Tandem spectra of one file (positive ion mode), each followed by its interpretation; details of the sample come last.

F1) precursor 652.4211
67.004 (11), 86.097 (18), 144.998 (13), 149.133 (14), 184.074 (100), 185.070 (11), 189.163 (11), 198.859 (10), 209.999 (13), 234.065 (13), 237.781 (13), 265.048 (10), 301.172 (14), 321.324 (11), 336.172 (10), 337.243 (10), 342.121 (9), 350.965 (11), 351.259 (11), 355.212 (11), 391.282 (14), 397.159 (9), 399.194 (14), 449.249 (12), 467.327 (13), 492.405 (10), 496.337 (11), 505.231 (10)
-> Small ions: 149.133 C11H17+, 86.097 C5H12N+. RT 7.3 min.

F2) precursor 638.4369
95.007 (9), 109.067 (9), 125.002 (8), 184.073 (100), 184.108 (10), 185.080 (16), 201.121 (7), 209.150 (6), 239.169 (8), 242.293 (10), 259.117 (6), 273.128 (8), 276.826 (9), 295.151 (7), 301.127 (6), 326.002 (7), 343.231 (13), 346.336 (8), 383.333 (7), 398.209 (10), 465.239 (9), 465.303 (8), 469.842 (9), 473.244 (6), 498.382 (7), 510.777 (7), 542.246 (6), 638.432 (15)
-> Tentatively the lipid PS O-26:0 (C32H64NO9P, [M+H]+). This scan alone may not settle the call. RT 7.3 min.
Fragment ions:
  184.073 C5H15NO4P+
  185.080 C9H13O4+
  259.117 C12H19O6+
  273.128 C20H17O+
  498.382 C28H52NO6+
  638.432 C32H65NO9P+ (precursor)

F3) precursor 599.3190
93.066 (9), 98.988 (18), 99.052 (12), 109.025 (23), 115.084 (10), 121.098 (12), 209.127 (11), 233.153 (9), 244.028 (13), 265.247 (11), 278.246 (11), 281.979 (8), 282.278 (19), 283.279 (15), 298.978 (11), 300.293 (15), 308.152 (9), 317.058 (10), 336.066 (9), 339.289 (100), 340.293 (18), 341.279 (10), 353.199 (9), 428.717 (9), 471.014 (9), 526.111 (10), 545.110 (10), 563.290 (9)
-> Best ion formula, uncertain: C27H52O12P+. This scan alone may not settle the call. RT 6.6 min.

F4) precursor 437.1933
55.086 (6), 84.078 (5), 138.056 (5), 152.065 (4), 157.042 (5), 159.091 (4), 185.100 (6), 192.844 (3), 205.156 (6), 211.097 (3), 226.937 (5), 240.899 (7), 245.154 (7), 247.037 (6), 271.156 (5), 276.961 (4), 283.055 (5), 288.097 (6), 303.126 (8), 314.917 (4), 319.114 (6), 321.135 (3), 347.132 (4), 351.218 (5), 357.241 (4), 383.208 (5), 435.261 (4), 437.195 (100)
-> Best ion formula, uncertain: C24H30NaO6+. This scan alone may not settle the call. RT 6.1 min.

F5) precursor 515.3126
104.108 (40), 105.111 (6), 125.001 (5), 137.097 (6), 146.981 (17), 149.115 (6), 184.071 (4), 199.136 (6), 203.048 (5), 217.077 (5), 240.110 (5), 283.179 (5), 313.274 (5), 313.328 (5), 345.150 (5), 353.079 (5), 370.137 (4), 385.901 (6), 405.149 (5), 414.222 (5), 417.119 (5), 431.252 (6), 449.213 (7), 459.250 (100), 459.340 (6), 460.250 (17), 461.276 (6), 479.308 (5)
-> Tentative formulas, best first: C29H43N2O6+ (score 0.11, explains 63%). Neutral losses: C4H8 to 459.250. Small ions: 137.097 C9H13O+, 104.108 C5H14NO+. Possible markers: 104.108 (choline). RT 6.8 min.

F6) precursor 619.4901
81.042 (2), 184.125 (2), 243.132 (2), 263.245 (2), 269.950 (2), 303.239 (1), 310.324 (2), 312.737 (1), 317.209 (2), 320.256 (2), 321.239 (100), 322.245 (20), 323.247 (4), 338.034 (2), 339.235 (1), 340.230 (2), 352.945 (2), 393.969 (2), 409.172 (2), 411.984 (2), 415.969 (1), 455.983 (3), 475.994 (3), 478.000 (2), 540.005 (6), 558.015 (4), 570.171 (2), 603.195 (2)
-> Best ion formula, uncertain: C36H68NaO6+. RT 7.2 min.
Fragment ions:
  321.239 C18H34NaO3+

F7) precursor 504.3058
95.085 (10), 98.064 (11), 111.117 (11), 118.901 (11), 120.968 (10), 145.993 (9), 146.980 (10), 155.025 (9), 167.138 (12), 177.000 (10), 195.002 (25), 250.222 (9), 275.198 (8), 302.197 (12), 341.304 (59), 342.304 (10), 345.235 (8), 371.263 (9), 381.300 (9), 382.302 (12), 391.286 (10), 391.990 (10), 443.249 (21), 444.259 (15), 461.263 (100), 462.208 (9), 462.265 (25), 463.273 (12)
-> Likely the lipid LPE 18:0 (C23H48NO7P, [M+Na]+). RT 7.3 min.
Fragment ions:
  95.085 C7H11+
  111.117 C8H15+
  120.968 C2H2O4P+
  195.002 C3H9NaO6P+
  341.304 C21H41O3+
  461.263 C21H43NaO7P+

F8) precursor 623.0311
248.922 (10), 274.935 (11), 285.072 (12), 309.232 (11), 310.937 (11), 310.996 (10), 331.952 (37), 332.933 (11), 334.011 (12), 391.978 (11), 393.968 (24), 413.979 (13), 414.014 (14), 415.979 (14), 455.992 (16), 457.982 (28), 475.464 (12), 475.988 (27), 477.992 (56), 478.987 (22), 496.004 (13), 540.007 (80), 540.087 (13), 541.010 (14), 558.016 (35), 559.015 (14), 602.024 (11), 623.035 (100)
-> Neutral losses: CH2O2 + H2O to 559.015. RT 2.2 min.

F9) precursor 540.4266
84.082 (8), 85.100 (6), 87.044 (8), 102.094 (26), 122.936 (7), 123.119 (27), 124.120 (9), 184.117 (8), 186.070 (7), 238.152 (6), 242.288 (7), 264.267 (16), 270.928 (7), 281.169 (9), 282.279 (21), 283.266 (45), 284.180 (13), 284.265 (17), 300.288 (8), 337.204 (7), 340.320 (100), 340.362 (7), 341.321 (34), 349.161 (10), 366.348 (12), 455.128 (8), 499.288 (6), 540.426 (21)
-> Best ion formula, uncertain: C31H58NO6+. RT 7.8 min.

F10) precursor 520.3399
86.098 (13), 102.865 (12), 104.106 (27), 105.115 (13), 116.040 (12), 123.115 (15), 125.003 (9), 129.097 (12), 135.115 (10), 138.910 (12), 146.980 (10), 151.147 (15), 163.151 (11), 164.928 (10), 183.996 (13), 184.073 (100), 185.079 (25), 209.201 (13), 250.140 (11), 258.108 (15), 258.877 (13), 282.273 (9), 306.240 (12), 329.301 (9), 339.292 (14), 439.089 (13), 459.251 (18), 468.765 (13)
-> Likely formula C26H50NO7P ([M+H]+, ion C26H51NO7P+). RT 6.7 min.

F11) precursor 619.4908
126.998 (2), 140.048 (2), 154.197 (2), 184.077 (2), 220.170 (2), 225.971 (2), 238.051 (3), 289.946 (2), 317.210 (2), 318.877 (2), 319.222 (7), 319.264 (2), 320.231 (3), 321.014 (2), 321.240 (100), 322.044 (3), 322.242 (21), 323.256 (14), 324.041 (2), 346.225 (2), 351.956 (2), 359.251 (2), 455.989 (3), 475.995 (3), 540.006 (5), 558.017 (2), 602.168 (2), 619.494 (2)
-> Best ion formula, uncertain: C36H68NaO6+. RT 7.7 min.
Fragment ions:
  319.222 C18H32NaO3+
  619.494 C36H68NaO6+ (precursor)

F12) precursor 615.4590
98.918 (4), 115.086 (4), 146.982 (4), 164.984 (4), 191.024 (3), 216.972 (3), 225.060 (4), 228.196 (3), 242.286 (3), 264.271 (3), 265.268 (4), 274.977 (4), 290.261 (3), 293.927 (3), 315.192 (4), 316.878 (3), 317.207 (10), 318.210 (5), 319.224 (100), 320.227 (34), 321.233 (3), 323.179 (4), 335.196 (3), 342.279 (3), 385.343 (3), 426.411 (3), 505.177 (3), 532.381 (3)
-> Tentative formulas, best first: C33H63N2O8+ (score 0.15, explains 74%). RT 7.4 min.

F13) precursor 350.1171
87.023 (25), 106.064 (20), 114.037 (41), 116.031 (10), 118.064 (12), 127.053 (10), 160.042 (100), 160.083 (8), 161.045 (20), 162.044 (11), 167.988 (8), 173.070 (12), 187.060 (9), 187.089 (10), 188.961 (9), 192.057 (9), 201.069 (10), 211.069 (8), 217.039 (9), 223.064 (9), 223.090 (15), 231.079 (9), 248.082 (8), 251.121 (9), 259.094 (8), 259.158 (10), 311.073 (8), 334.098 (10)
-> [M+H]+ of C16H19N3O4S; a weak lead is Ampicillin, CC1(C)SC2C(NC(=O)C(N)c3ccccc3)C(=O)N2C1C(=O)O or something close to it. RT 4.4 min.
Ranked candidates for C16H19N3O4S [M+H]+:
  Ampicillin, CC1(C)SC2C(NC(=O)C(N)c3ccccc3)C(=O)N2C1C(=O)O, p=0.57
  none of these, p=0.43
Fragment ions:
  106.064 C7H8N+
  114.037 C5H8NS+
  118.064 C8H8N+
  127.053 C10H7+
  160.042 C6H10NO2S+
  173.070 C10H9N2O+
  187.089 C8H15N2OS+
  201.069 C8H13N2O2S+
  223.090 C11H15N2OS+
  231.079 C9H15N2O3S+
  248.082 C15H10N3O+
  251.121 C13H19N2OS+

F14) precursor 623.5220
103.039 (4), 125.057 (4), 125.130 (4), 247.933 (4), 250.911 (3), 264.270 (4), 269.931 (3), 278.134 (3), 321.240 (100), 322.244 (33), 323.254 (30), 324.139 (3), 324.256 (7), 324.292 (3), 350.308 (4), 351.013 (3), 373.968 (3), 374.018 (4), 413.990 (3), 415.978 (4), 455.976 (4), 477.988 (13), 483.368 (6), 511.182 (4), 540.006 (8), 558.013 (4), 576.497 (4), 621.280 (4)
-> Ion formula C36H72NaO6+; adduct and structure open. This scan alone may not settle the call. RT 7.7 min.
Fragment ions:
  321.240 C18H34NaO3+
  323.254 C18H36NaO3+
  483.368 C26H52NaO6+

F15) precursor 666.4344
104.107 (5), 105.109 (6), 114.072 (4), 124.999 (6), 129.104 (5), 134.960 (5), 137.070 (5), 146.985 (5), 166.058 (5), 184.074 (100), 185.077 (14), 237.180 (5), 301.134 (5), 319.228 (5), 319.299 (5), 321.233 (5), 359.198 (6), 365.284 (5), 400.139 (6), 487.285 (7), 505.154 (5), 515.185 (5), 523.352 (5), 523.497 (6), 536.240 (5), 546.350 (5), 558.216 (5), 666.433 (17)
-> Likely formula C33H64NO10P ([M+H]+, ion C33H65NO10P+). RT 7.4 min.
Fragment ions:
  104.107 C5H14NO+
  124.999 C2H6O4P+
  146.985 C4H4O4P+
  184.074 C5H15NO4P+
  319.228 C20H31O3+
  319.299 C22H39O+
  400.139 C14H27NO10P+
  666.433 C33H65NO10P+ (precursor)

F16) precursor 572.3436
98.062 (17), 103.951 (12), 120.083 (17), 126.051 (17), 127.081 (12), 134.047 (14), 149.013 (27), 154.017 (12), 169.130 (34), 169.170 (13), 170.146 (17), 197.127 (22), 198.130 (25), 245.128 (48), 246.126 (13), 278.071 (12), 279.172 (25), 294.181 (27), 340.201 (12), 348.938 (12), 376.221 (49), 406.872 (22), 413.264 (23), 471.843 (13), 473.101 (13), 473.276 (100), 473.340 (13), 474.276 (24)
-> Best ion formula, uncertain: C30H46N5O6+. RT 4.1 min.
Ranked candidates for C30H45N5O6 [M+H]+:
  CC(C)CC(NC(=O)C(Cc1ccccc1)NC(=O)C1CCCN1C(=O)C1CCCN1C(=O)C(N)C(C)C)C(=O)O, p=0.16
  none of these, p=0.84
Fragment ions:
  134.047 C5H4N5+
  169.170 C10H21N2+
  245.128 C14H17N2O2+
  246.126 C18H16N+
  279.172 C15H23N2O3+
  294.181 C15H24N3O3+
  413.264 C21H37N2O6+
  473.276 C25H37N4O5+
  473.340 C28H45N2O4+
  474.276 C29H36N3O3+

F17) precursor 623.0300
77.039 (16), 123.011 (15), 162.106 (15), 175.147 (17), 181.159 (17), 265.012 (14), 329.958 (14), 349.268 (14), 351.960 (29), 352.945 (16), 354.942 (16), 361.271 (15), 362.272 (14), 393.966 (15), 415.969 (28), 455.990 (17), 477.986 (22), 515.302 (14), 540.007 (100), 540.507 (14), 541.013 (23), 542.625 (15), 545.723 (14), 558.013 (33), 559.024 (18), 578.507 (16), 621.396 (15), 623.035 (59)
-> Small ions: 77.039 C6H5+. RT 6.3 min.

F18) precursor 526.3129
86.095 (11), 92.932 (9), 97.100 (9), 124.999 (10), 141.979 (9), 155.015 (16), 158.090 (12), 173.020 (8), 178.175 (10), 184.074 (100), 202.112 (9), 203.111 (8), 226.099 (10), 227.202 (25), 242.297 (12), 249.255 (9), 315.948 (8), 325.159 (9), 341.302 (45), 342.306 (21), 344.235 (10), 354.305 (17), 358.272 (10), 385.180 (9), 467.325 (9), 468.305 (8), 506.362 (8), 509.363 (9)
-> Tentatively the lipid LPS 18:0 (C24H48NO9P, [M+H]+). RT 7.3 min.
Fragment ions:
  124.999 C2H6O4P+
  173.020 C3H10O6P+
  184.074 C5H15NO4P+
  227.202 C14H27O2+
  344.235 C18H35NO3P+
  468.305 C22H47NO7P+

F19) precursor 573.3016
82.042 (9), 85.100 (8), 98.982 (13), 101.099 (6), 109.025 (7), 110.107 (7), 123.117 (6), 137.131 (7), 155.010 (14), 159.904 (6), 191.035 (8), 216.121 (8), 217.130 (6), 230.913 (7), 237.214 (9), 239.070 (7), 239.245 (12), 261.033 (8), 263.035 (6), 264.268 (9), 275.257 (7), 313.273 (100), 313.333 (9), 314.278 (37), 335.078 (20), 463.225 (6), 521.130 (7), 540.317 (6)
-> Likely the lipid LPI 16:0 (C25H49O12P, [M+H]+). RT 6.5 min.
Fragment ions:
  123.117 C9H15+
  155.010 C3H8O5P+
  191.035 C10H7O4+
  275.257 C16H35O3+
  313.273 C19H37O3+

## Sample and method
Study organism: Homo sapiens
Acquired on: maXis
Study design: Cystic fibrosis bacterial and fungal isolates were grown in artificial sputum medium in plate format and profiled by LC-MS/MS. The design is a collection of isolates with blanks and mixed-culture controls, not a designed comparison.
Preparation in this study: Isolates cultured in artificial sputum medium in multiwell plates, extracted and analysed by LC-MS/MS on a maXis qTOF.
Medium: artificial sputum medium
Material: culture
Project: CF Strains ASM Media
Tags: Cystic Fibrosis, isolates, pathogen
MassIVE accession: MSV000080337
